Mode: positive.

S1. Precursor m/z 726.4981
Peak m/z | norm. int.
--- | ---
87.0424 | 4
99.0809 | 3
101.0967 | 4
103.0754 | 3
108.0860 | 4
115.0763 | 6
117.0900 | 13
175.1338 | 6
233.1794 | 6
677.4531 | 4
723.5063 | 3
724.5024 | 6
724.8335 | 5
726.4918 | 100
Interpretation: Small ions: 103.0754 C5H11O2+, 99.0809 C6H11O+. It comes off at 555 s.

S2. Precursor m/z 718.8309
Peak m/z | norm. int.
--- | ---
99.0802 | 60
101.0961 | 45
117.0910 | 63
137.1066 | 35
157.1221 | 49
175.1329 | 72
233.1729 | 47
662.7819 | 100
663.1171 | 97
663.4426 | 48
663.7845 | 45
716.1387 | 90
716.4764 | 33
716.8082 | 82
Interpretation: Small ions: 157.1221 C9H17O2+, 137.1066 C8H13N2+, 117.0910 C6H13O2+, 101.0961 C6H13O+, 99.0802 C6H11O+. It comes off at 555 s.

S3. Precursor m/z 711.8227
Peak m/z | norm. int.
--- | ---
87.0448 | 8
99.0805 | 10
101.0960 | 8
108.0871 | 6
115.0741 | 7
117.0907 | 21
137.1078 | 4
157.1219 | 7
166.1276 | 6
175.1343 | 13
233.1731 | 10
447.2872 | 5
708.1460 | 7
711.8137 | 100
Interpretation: Small ions: 157.1219 C9H17O2+, 137.1078 C8H13N2+, 117.0907 C6H13O2+, 101.0960 C6H13O+, 99.0805 C6H11O+. It comes off at 556 s.

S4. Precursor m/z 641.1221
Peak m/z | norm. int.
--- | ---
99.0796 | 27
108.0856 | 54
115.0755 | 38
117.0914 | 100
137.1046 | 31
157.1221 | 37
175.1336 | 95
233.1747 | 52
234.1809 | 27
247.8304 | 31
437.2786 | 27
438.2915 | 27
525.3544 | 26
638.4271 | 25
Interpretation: Small ions: 157.1221 C9H17O2+, 117.0914 C6H13O2+, 115.0755 C6H11O2+. It comes off at 557 s.

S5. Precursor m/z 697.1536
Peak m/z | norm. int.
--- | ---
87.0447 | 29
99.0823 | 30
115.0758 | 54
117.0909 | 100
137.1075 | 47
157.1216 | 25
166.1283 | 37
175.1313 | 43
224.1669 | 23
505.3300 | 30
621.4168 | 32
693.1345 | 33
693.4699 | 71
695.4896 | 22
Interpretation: Small ions: 137.1075 C8H13N2+, 117.0909 C6H13O2+, 115.0758 C6H11O2+. It comes off at 557 s.

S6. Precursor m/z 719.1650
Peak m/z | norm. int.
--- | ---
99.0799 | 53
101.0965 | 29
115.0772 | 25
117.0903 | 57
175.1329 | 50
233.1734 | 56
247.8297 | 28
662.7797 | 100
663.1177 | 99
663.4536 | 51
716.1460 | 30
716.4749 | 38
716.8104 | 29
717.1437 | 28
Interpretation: Small ions: 101.0965 C6H13O+. It comes off at 557 s.

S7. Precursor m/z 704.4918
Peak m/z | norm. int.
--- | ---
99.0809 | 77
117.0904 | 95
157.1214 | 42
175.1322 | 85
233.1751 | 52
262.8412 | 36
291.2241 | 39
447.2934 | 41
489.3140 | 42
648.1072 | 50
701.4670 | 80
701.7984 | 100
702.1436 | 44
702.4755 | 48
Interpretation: Small ions: 99.0809 C6H11O+. It comes off at 557 s.

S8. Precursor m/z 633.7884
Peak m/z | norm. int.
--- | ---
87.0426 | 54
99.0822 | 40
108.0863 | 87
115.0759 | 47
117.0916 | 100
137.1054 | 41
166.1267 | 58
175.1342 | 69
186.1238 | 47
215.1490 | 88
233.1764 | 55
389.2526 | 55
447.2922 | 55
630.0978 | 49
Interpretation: Small ions: 115.0759 C6H11O2+. It comes off at 558 s.
